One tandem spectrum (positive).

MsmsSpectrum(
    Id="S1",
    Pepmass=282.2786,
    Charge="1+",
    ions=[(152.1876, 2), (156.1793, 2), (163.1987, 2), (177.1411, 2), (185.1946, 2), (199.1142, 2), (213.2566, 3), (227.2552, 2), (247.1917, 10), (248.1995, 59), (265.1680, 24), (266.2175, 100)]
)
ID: Best ion formula, uncertain: C18H36NO+. This scan alone may not settle the call. Some main peaks are unassigned, so the spectrum may be mixed. RT = 0.9 min

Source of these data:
Source given for the study: soil microbial community
Mass spectrometer: LTQ Orbitrap Velos Pro
Study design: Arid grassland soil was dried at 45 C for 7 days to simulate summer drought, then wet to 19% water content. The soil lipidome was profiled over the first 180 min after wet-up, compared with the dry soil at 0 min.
This injection: time: 90 min after wet-up; material: arid grassland soil; treatment: rewetting with water to 19% gravimetric water; method: LC-MS/MS positive mode, reversed-phase lipidomics
Study: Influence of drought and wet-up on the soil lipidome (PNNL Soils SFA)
Tags: soil lipidomics, drought, wet-up
